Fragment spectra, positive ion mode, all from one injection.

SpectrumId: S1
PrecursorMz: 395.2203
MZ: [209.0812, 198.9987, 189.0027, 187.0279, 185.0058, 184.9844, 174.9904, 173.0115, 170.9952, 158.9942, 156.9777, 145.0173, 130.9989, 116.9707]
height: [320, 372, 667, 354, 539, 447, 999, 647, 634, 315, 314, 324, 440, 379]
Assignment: Likely metal adduct ion. This scan alone may not settle the call. tR 440 s.

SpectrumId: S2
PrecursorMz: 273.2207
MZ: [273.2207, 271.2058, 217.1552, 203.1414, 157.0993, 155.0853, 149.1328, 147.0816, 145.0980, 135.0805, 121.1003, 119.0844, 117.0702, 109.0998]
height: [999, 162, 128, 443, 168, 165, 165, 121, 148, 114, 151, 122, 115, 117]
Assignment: Best ion formula, uncertain: C19H29O+. tR 412 s.
Peak assignments: 109.0998 = C8H13+ (loss of C11H16O); 117.0702 = C9H9+ (loss of C10H20O); 119.0844 = C9H11+ (loss of C10H18O); 121.1003 = C9H13+ (loss of C10H16O); 135.0805 = C9H11O+ (loss of C10H18); 147.0816 = C10H11O+ (loss of C9H18); 149.1328 = C11H17+ (loss of C8H12O); 157.0993 = C12H13+ (loss of C7H16O); 203.1414 = C14H19O+ (loss of C5H10); 273.2207 = precursor

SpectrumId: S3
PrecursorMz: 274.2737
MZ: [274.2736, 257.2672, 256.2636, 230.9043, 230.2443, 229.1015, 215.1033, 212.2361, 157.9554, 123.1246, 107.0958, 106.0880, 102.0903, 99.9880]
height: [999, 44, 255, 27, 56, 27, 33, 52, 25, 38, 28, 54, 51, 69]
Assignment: Best ion formula, uncertain: C16H36NO2+. tR 597 s.
Ranked candidates for C16H32O2 [M+NH4]+: 0.25 Palmitic acid, CCCCCCCCCCCCCCCC(=O)O; 0.75 other
Peak assignments: 102.0903 = C5H12NO+ (loss of C11H24O); 106.0880 = C4H12NO2+ (loss of C12H24); 212.2361 = C14H30N+ (loss of C2H6O2); 256.2636 = C16H34NO+ (loss of H2O); 274.2736 = precursor

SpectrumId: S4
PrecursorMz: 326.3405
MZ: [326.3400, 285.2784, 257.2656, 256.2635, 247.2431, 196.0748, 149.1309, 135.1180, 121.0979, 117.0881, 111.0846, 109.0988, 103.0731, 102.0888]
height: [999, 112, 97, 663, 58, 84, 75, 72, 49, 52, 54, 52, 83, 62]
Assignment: [M+H]+ of C21H43NO; a weak lead is amylamine-C16:0, CCCCCCCCCCCCCCCC(=O)NCCCCC or something close to it. tR 411 s.
Peak assignments: 135.1180 = C10H15+ (loss of C11H29NO); 149.1309 = C11H17+ (loss of C10H27NO); 256.2635 = C16H34NO+ (loss of C5H10); 326.3400 = precursor

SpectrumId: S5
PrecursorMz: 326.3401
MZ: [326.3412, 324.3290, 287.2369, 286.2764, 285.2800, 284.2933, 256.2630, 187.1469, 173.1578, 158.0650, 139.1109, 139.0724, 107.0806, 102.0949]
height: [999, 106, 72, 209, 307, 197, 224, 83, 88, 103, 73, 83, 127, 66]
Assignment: Best ion formula, uncertain: C21H44NO+. This scan alone may not settle the call. tR 415 s.

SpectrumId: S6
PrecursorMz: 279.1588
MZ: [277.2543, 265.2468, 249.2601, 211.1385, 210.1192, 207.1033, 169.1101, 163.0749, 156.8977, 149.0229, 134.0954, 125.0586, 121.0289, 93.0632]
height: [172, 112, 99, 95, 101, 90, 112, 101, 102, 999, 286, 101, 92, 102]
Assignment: Likely formula C16H22O4 ([M+H]+, ion C16H23O4+). Likely class: Benzene and substituted derivatives. tR 423 s.
Ranked candidates for C16H22O4 [M+H]+: 0.19 Dibutyl phthalate, CCCCOC(=O)c1ccccc1C(=O)OCCCC; 0.05 Octyl hydrogen phthalate, CCCCCCCCOC(=O)c1ccccc1C(=O)O; 0.04 2-Methyl butyl propyl phthalate, CCCOC(=O)c1ccccc1C(=O)OCC(C)CC; 0.72 other
Peak assignments: 121.0289 = C7H5O2+ (loss of C9H18O2); 125.0586 = C7H9O2+ (loss of C9H14O2); 149.0229 = C8H5O3+ (loss of C8H18O); 163.0749 = C10H11O2+ (loss of C6H12O2); 207.1033 = C12H15O3+ (loss of C4H8O)

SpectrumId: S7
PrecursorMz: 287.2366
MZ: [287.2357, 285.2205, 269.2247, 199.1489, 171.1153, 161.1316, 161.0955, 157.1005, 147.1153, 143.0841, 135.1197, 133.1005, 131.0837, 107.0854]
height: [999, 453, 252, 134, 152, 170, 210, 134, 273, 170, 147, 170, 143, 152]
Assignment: Ion formula C20H31O+; adduct and structure open. tR 416 s.
Peak assignments: 107.0854 = C8H11+ (loss of C12H20O); 131.0837 = C10H11+ (loss of C10H20O); 133.1005 = C10H13+ (loss of C10H18O); 143.0841 = C11H11+ (loss of C9H20O); 147.1153 = C11H15+ (loss of C9H16O); 157.1005 = C12H13+ (loss of C8H18O); 161.0955 = C11H13O+ (loss of C9H18); 161.1316 = C12H17+ (loss of C8H14O); 171.1153 = C13H15+ (loss of C7H16O); 199.1489 = C15H19+ (loss of C5H12O); 269.2247 = C20H29+ (loss of H2O); 287.2357 = precursor

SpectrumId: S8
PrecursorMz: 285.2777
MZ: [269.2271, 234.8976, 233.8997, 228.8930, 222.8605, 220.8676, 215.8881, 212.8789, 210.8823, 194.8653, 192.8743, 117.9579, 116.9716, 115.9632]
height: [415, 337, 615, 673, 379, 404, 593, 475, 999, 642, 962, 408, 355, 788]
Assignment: Likely inorganic or metal-containing ion. This scan alone may not settle the call. tR 440 s.

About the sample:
Sample origin: Homo sapiens
Instrument: maXis
Study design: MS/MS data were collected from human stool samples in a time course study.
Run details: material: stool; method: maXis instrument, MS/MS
Dataset: Human Stool Study from Human Stool
